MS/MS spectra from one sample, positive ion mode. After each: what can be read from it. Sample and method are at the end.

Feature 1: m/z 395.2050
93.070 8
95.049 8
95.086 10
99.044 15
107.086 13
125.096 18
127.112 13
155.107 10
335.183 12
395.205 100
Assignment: Small ions: 155.107 C9H15O2+, 127.112 C8H15O+, 125.096 C8H13O+, 107.086 C8H11+, 99.044 C5H7O2+, 95.086 C7H11+, 95.049 C6H7O+, 93.070 C7H9+. RT = 4.2 min

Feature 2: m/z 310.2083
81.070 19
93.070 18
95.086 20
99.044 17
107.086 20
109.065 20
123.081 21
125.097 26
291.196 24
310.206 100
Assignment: Tentative composition C18H29O4+. What was isolated is the M+1 isotope of that ion. RT = 4.1 min

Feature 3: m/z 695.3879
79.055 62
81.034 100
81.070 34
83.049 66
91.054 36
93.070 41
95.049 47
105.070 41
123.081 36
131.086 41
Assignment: Small ions: 131.086 C10H11+, 123.081 C8H11O+, 105.070 C8H9+, 95.049 C6H7O+, 93.070 C7H9+, 83.049 C5H7O+, 81.034 C5H5O+, 79.055 C6H7+. Ranked ion formulas (unconfirmed): C51H51O2+ (100% of fragment height). RT = 4.1 min

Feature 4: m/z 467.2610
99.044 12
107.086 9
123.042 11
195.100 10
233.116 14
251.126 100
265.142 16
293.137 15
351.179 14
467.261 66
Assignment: Tentative composition C23H40NaO8+. The call may need more than this one scan. RT = 4.2 min

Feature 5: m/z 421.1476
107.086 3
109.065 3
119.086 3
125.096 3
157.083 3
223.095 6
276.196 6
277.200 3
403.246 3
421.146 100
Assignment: Small ions: 119.086 C9H11+, 109.065 C7H9O+, 107.086 C8H11+. RT = 4.2 min

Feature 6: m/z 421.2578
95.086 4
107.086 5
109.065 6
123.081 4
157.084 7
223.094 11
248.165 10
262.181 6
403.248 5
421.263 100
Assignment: Losses from the precursor: H2O to 403.248. Small ions: 123.081 C8H11O+, 109.065 C7H9O+, 107.086 C8H11+, 95.086 C7H11+. RT = 4.2 min

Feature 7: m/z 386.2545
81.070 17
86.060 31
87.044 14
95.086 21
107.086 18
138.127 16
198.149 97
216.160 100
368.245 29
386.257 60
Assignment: Losses from the precursor: H2O to 368.245. Small ions: 138.127 C9H16N+, 107.086 C8H11+, 95.086 C7H11+, 87.044 C4H7O2+, 86.060 C4H8NO+, 81.070 C6H9+. Ranked ion formulas (unconfirmed): C20H36NO6+ (96% of fragment height). The first would be C20H35NO6 as [M+H]+. RT = 4.2 min

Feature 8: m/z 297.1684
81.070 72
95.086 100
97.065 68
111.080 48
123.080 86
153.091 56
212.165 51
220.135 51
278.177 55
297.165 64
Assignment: Small ions: 123.080 C8H11O+, 111.080 C7H11O+, 97.065 C6H9O+, 95.086 C7H11+, 81.070 C6H9+. RT = 4.2 min

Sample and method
Organism: Homo sapiens
Instrument: Q Exactive
Run details: material: feces; swab type: S3; extract: 100% water; method: C18 RP-UHPLC Q Exactive positive
Study: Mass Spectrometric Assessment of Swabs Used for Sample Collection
